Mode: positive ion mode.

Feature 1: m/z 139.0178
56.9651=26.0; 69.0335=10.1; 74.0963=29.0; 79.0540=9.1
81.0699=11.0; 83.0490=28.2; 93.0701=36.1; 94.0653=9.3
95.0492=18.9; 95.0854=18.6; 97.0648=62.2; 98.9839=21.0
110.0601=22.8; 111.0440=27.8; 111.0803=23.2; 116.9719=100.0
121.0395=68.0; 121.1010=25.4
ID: No confident match or formula. It comes off at 6.7 min.

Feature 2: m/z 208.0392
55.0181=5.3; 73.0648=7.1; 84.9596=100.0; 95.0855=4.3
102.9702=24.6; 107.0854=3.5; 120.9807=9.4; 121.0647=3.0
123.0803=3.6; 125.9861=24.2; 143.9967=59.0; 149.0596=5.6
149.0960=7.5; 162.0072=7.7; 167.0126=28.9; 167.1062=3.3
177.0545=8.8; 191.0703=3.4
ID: Likely calcium adduct ion: CaC7H10N3O2+. A better scan would help confirm this. It comes off at 6.5 min.

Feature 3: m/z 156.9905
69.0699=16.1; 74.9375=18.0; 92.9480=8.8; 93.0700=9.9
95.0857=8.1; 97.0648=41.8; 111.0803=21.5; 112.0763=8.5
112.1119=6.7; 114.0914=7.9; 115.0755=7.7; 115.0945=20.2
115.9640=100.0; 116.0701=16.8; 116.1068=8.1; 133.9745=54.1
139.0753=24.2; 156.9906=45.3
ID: Likely inorganic or metal-containing ion. A better scan would help confirm this. It comes off at 7.1 min.

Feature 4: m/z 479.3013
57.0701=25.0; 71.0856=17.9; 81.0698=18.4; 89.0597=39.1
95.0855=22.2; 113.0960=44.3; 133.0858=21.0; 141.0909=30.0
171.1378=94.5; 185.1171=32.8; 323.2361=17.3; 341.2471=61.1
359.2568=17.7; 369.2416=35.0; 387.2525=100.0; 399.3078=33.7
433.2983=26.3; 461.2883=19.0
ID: Ranked ion formulas (unconfirmed): C27H43O7+ 0.69. Under C27H43O7+: fragments: 461.2883 C27H41O6+, 387.2525 C24H35O4+, 369.2416 C24H33O3+, 359.2568 C23H35O3+, 341.2471 C23H33O2+, 185.1171 C10H17O3+, 171.1378 C10H19O2+, 141.0909 C8H13O2+, 113.0960 C7H13O+, 95.0855 C7H11+, 81.0698 C6H9+, 71.0856 C5H11+, 57.0701 C4H9+. It comes off at 6.8 min.

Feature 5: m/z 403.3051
57.0337=11.3 "C3H5O+"; 57.0701=35.2 "C4H9+"; 69.0335=99.2 "C4H5O+"; 71.0855=33.3 "C5H11+"
81.0335=18.2 "C5H5O+"; 81.0698=17.1 "C6H9+"; 83.0491=41.4 "C5H7O+"; 83.0854=15.3 "C6H11+"
85.0283=19.7 "C4H5O2+"; 85.1011=20.5 "C6H13+"; 95.0854=29.3 "C7H11+"; 99.0440=17.6 "C5H7O2+"
109.1011=15.8 "C8H13+"; 111.0440=35.6 "C6H7O2+"; 129.0545=100.0 "C6H9O3+"; 147.0650=19.4 "C6H11O4+"
239.2368=12.6 "C16H31O+"; 385.2944=29.4 "C22H41O5+ (loss of H2O)"
ID: [M+H]+ of C22H42O6; a weak lead is Span 40, CCCCCCCCCCCCCCCC(=O)OCC(O)C1OCC(O)C1O or something close to it. Likely class: Fatty Acyls. It comes off at 7.0 min.
Candidates, with the chance of each: Span 40, CCCCCCCCCCCCCCCC(=O)OCC(O)C1OCC(O)C1O as [M+H]+, p=66% | CCCCCCCCCCCCCCCC(=O)OC(C(O)CO)C(O)C(O)CO as [M+H-H2O]+, p=7% | CCCCCCCCCCCCCCCC(=O)OC(CO)C(O)C(O)C(O)CO as [M+H-H2O]+, p=6% | 2,3,4,5,6-pentahydroxyhexyl hexadecanoate, CCCCCCCCCCCCCCCC(=O)OCC(O)C(O)C(O)C(O)CO as [M+H-H2O]+, p=5% | CCCCCCCCCCCCCCCC(=O)OC(CO)C1OCC(O)C1O as [M+H]+, p=4% | none of these, p=12%

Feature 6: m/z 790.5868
57.0701=37.7 "C4H9+"; 59.0494=5.6 "C3H7O+"; 69.0699=5.5 "C5H9+"; 71.0855=40.4 "C5H11+"
73.0647=8.4 "C4H9O+"; 85.1011=27.8 "C6H13+"; 87.0440=17.0 "C4H7O2+"; 89.0596=100.0 "C4H9O2+"
99.1167=4.3 "C7H15+"; 113.1324=4.3 "C8H17+"; 117.0909=11.6 "C6H13O2+"; 130.0862=6.9
131.0703=5.0 "C6H11O3+"; 133.0858=64.4 "C6H13O3+"; 177.1120=22.3 "C8H17O4+"; 221.1380=5.5 "C10H21O5+"
315.2887=4.3 "C19H39O3+"; 790.5859=5.6 "precursor"
ID: Likely formula C39H80O14 ([M+NH4]+, ion C39H84NO14+). Likely class: Organooxygen compounds. It comes off at 7.1 min.
Candidates for C39H80O14 [M+NH4]+, with the chance of each: CCCCCCCCCCCCCOCCOCCOCCOCCOCCOCCOCCOCCOCCOCCOCCOCCOCCO, p=26% | CC(C)CCCCCCCCCCOCCOCCOCCOCCOCCOCCOCCOCCOCCOCCOCCOCCOCCO, p=5% | none of these, p=69%

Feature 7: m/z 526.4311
57.0701=43.1 "C4H9+"; 59.0494=5.1 "C3H7O+"; 69.0699=5.3 "C5H9+"; 71.0855=48.8 "C5H11+"
85.1011=33.9 "C6H13+"; 87.0440=6.6 "C4H7O2+"; 89.0596=100.0; 99.1168=5.3 "C7H15+"
111.1168=4.9 "C8H15+"; 117.0909=5.1 "C6H13O2+"; 130.0862=5.7; 133.0858=72.4
177.1120=25.1; 221.1381=4.8; 315.2890=5.1; 327.2009=22.2 "C14H31O8+"
509.4046=30.6 "C27H57O8+ (loss of NH3)"; 526.4324=4.8 "precursor"
ID: [M+NH4]+ of C27H56O8; a weak lead is CCCCCCCCCCCCCOCCOCCOCCOCCOCCOCCOCCO or something close to it. It comes off at 7.2 min.
Candidates for C27H56O8 [M+NH4]+, with the chance of each: CCCCCCCCCCCCCOCCOCCOCCOCCOCCOCCOCCO, p=68% | CC(C)CCCCCCCCCCOCCOCCOCCOCCOCCOCCOCCO, p=4% | none of these, p=28%

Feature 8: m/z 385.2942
55.0545=6.1 "C4H7+"; 57.0702=11.1 "C4H9+"; 61.0286=6.4 "C2H5O2+"; 69.0336=100.0 "C4H5O+"
71.0492=5.2 "C4H7O+"; 71.0855=9.6 "C5H11+"; 81.0335=27.8 "C5H5O+"; 81.0699=7.6 "C6H9+"
83.0491=26.8 "C5H7O+"; 85.0284=14.4 "C4H5O2+"; 85.1011=6.0 "C6H13+"; 95.0854=10.4 "C7H11+"
99.0440=10.3 "C5H7O2+"; 109.1011=7.0 "C8H13+"; 111.0440=15.1 "C6H7O2+"; 129.0545=72.7 "C6H9O3+"
239.2366=5.3 "C16H31O+"; 385.2947=31.7 "precursor"
ID: [M+H-H2O]+ of C22H42O6; a weak lead is Span 40, CCCCCCCCCCCCCCCC(=O)OCC(O)C1OCC(O)C1O or something close to it. Likely class: Fatty Acyls. It comes off at 7.7 min.
Candidates, with the chance of each: Span 40, CCCCCCCCCCCCCCCC(=O)OCC(O)C1OCC(O)C1O as [M+H-H2O]+, p=64% | CCCCCCCCCCCCCCCC(=O)OC1COC2C(O)COC12 as [M+H]+, p=18% | none of these, p=18%

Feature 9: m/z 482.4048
57.0702=25.1 "C4H9+"; 59.0494=3.4; 69.0699=3.2; 71.0855=26.6 "C5H11+"
73.0648=3.9; 85.1011=17.6 "C6H13+"; 89.0596=100.0; 97.1012=4.0
130.0863=6.8; 133.0858=58.0; 177.1121=18.8; 239.1489=3.6
271.2630=5.8; 283.1749=30.4 "C12H27O7+"; 383.2036=4.5; 384.2071=10.3
465.3784=21.6 "C25H53O7+ (loss of NH3)"; 466.3821=3.2
ID: Likely formula C25H52O7 ([M+NH4]+, ion C25H56NO7+). It comes off at 7.7 min.
Candidates for C25H52O7 [M+NH4]+, with the chance of each: CCCCCCCCCCCCCOCCOCCOCCOCCOCCOCCO, p=28% | CCCCCCCCCCCC(C)OCCOCCOCCOCCOCCOCCO (in silico), p=6% | none of these, p=66%

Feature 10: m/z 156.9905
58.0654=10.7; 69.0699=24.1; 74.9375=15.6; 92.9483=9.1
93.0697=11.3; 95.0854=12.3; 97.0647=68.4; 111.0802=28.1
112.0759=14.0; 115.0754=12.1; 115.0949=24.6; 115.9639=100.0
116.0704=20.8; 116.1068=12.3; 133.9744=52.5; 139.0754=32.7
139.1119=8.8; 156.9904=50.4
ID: No confident match or formula. It comes off at 6.9 min.

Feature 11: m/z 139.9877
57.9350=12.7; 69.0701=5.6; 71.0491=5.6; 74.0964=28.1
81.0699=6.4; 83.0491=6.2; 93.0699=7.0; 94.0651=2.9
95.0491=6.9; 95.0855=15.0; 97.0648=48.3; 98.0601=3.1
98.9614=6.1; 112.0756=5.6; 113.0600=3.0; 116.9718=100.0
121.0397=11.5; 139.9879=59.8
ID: Likely inorganic or metal-containing ion. A better scan would help confirm this. It comes off at 7.4 min.

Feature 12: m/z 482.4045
57.0701=31.1 "C4H9+"; 69.0699=3.2; 71.0855=34.4 "C5H11+"; 85.1011=23.8 "C6H13+"
89.0596=100.0; 97.1012=3.2; 99.1168=4.4 "C7H15+"; 117.0909=3.1
130.0862=4.9; 133.0858=64.4; 177.1120=21.9; 183.2106=4.3 "C13H27+"
195.1225=3.5; 239.1488=3.9; 271.2630=3.9; 283.1747=37.5 "C12H27O7+"
465.3782=29.2 "C25H53O7+ (loss of NH3)"; 466.3815=4.8
ID: Likely formula C25H52O7 ([M+NH4]+, ion C25H56NO7+). Likely class: Organooxygen compounds. It comes off at 7.5 min.
Candidates for C25H52O7 [M+NH4]+, with the chance of each: CCCCCCCCCCCCCOCCOCCOCCOCCOCCOCCO, p=28% | CCCCCCCCCCCC(C)OCCOCCOCCOCCOCCOCCO (in silico), p=6% | none of these, p=66%

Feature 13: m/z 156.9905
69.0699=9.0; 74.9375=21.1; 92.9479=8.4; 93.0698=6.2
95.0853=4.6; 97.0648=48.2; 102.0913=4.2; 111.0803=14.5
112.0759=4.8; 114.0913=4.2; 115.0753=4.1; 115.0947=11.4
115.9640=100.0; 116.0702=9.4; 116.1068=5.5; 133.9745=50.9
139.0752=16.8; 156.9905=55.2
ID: Likely inorganic or metal-containing ion. A better scan would help confirm this. It comes off at 7.7 min.

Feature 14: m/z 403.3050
57.0338=11.7 "C3H5O+"; 57.0702=30.5 "C4H9+"; 69.0336=83.1 "C4H5O+"; 71.0855=27.1 "C5H11+"
81.0335=31.3 "C5H5O+"; 81.0699=14.6 "C6H9+"; 83.0491=31.6 "C5H7O+"; 83.0855=14.0 "C6H11+"
85.0284=16.1 "C4H5O2+"; 85.1011=15.8 "C6H13+"; 95.0855=25.6 "C7H11+"; 99.0440=16.1 "C5H7O2+"
109.1011=14.6 "C8H13+"; 111.0440=30.2 "C6H7O2+"; 129.0545=100.0 "C6H9O3+"; 147.0650=32.1 "C6H11O4+"
239.2367=14.5 "C16H31O+"; 385.2946=37.8 "C22H41O5+ (loss of H2O)"
ID: [M+H]+ of C22H42O6; a weak lead is Span 40, CCCCCCCCCCCCCCCC(=O)OCC(O)C1OCC(O)C1O or something close to it. Likely class: Fatty Acyls. It comes off at 7.6 min.
Candidates, with the chance of each: Span 40, CCCCCCCCCCCCCCCC(=O)OCC(O)C1OCC(O)C1O as [M+H]+, p=66% | CCCCCCCCCCCCCCCC(=O)OC(C(O)CO)C(O)C(O)CO as [M+H-H2O]+, p=7% | CCCCCCCCCCCCCCCC(=O)OC(CO)C(O)C(O)C(O)CO as [M+H-H2O]+, p=6% | 2,3,4,5,6-pentahydroxyhexyl hexadecanoate, CCCCCCCCCCCCCCCC(=O)OCC(O)C(O)C(O)C(O)CO as [M+H-H2O]+, p=5% | CCCCCCCCCCCCCCCC(=O)OC(CO)C1OCC(O)C1O as [M+H]+, p=4% | none of these, p=12%

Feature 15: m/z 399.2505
55.0546=26.4 "C4H7+"; 57.0702=68.1 "C4H9+ (piece *CCCC)"; 59.0494=8.9 "C3H7O+"; 67.0544=7.9 "C5H7+"
81.0699=8.2 "C6H9+"; 83.0855=35.6 "C6H11+"; 95.0855=11.2 "C7H11+"; 97.1011=7.1 "C7H13+"
98.9841=11.8 "H4O4P+"; 101.0961=44.1 "C6H13O+ (piece *CCOCCCC)"; 109.1011=14.6 "C8H13+"; 125.0963=7.3 "C8H13O+"
142.1226=11.0; 143.0104=14.6 "C2H8O5P+"; 199.0730=100.0 "C6H16O5P+"; 299.1614=48.5 "C12H28O6P+ (piece *OP(=O)(OCCOCCCC)OCCOCCCC)"
311.2942=10.0; 399.2469=10.7 "precursor"
ID: Likely Tri(butoxyethyl)phosphate, CCCCOCCOP(=O)(OCCOCCCC)OCCOCCCC (C18H39O7P, [M+H]+). Likely class: Organic phosphoric acids and derivatives. It comes off at 6.9 min.
Candidates for C18H39O7P [M+H]+, with the chance of each: Tri(butoxyethyl)phosphate, CCCCOCCOP(=O)(OCCOCCCC)OCCOCCCC, p=77% | none of these, p=23%

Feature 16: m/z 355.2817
57.0702=3.2 "C4H9+"; 67.0544=2.1 "C5H7+"; 69.0700=1.8 "C5H9+"; 71.0856=1.8 "C5H11+"
81.0698=2.7 "C6H9+"; 83.0854=2.7 "C6H11+"; 95.0855=3.1 "C7H11+"; 97.1015=2.1 "C7H13+"
109.1011=3.0 "C8H13+"; 121.1008=1.4 "C9H13+"; 218.8685=1.4; 226.1798=2.0
258.8630=1.5; 308.8997=11.5; 309.9005=2.4; 326.9103=1.6
331.9157=3.1; 355.2815=100.0 "precursor"
ID: Tentative composition C19H40NaO4+. It comes off at 7.7 min.

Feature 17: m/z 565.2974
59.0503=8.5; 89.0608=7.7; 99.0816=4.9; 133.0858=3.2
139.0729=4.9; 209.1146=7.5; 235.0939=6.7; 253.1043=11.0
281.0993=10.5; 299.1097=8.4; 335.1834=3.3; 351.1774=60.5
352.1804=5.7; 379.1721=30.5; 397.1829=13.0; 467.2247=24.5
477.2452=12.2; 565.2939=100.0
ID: Small ions: 133.0858 C6H13O3+. Ranked ion formulas (unconfirmed): C28H46NaO10+ 0.16. It comes off at 7.4 min.

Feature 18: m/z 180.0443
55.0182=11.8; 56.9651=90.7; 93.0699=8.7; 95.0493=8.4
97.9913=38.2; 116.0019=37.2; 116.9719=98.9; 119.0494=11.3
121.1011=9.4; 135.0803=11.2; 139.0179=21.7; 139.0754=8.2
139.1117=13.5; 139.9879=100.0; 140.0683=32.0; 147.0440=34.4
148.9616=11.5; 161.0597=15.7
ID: Small ions: 55.0182 C3H3O+. It comes off at 6.6 min.

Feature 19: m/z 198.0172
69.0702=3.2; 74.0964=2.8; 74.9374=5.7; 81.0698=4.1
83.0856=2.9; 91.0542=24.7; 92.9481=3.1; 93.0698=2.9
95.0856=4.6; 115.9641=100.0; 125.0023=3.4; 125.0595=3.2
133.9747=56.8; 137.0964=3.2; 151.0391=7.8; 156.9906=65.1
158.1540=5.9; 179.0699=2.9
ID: Unknown. It comes off at 7.6 min.

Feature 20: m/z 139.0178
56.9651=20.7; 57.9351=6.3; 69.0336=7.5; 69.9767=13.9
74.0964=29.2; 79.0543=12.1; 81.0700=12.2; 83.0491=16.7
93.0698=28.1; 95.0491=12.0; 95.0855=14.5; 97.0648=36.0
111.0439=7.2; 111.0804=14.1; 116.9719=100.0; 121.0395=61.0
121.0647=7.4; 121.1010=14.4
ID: No annotation. It comes off at 6.9 min.

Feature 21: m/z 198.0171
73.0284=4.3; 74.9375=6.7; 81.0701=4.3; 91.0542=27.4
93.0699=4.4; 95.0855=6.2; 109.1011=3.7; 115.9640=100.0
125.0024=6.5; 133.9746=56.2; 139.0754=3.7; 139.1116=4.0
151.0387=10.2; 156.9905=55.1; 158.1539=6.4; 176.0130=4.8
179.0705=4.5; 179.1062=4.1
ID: Unknown. It comes off at 7.1 min.

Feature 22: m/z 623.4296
59.0494=9.0 "C3H7O+"; 81.0698=6.2 "C6H9+"; 83.0854=6.6 "C6H11+"; 87.0440=5.6 "C4H7O2+"
89.0597=9.4; 95.0855=10.5 "C7H11+"; 97.1012=4.9 "C7H13+"; 105.0334=19.3 "C7H5O+"
107.0856=5.8 "C8H11+"; 109.1012=7.1 "C8H13+"; 133.0857=4.8; 155.1429=5.1 "C10H19O+"
163.0752=100.0 "C10H11O2+"; 353.2479=6.0 "C24H33O2+"; 417.3142=11.8 "C30H41O+"; 435.3253=30.3 "C30H43O2+"
436.3288=6.0; 623.4351=20.5 "precursor"
ID: Tentative composition C39H59O6+. A better scan would help confirm this. It comes off at 7.7 min.

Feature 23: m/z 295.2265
67.0543=17.7 "C5H7+"; 69.0699=19.9 "C5H9+"; 71.0856=12.1 "C5H11+"; 81.0699=26.7 "C6H9+"
83.0855=12.0 "C6H11+"; 93.0699=22.2 "C7H9+"; 95.0491=18.8 "C6H7O+"; 95.0854=17.3 "C7H11+"
105.0698=12.0 "C8H9+"; 107.0854=19.9 "C8H11+"; 109.1010=13.3 "C8H13+"; 133.1011=15.4 "C10H13+"
135.1167=12.5 "C10H15+"; 147.1167=12.0 "C11H15+"; 151.1116=38.5 "C10H15O+"; 161.1322=17.0 "C12H17+"
277.2159=100.0 "C18H29O2+ (loss of H2O)"; 295.2274=13.2 "precursor"
ID: Likely formula C18H30O3 ([M+H]+, ion C18H31O3+). Likely class: Fatty Acyls. It comes off at 6.9 min.

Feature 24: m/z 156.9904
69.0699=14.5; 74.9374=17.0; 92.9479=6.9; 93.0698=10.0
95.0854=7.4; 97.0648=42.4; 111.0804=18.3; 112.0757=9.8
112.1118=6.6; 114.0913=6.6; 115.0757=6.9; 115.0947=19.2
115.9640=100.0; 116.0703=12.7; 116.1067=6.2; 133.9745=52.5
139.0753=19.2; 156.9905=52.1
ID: Likely inorganic or metal-containing ion. A better scan would help confirm this. It comes off at 7.3 min.

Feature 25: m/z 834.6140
59.0493=4.5 "C3H7O+"; 69.0699=4.9 "C5H9+"; 71.0855=38.0 "C5H11+"; 73.0647=8.8 "C4H9O+"
85.1011=26.4 "C6H13+"; 87.0439=17.3 "C4H7O2+"; 89.0595=100.0 "C4H9O2+"; 99.1167=4.7 "C7H15+"
101.0596=14.4 "C5H9O2+"; 111.1167=4.4 "C8H15+"; 117.0908=12.9 "C6H13O2+"; 130.0861=6.3
131.0702=4.4 "C6H11O3+"; 133.0857=64.7 "C6H13O3+"; 177.1118=23.9 "C8H17O4+"; 221.1380=4.9 "C10H21O5+"
817.5870=4.2 "C41H85O15+ (loss of NH3)"; 834.6250=7.6
ID: [M+NH4]+ of C41H84O15; a weak lead is CCCCCCCCCCCCCOCCOCCOCCOCCOCCOCCOCCOCCOCCOCCOCCOCCOCCOCCO or something close to it. Likely class: Organooxygen compounds. It comes off at 7.1 min.
Candidates for C41H84O15 [M+NH4]+, with the chance of each: CCCCCCCCCCCCCOCCOCCOCCOCCOCCOCCOCCOCCOCCOCCOCCOCCOCCOCCO, p=37% | CC(C)CCCCCCCCCCOCCOCCOCCOCCOCCOCCOCCOCCOCCOCCOCCOCCOCCOCCO, p=5% | none of these, p=58%

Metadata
Source given for the study: built environment
Instrument: Q Exactive
Method: C18 positive ESI Q Exactive Plus
Extract: 50% ethanol
Setting: research building
Material: whiteboard surface swab
Surface location: 2nd floor west lounge
Study: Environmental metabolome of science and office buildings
Tags: built environment
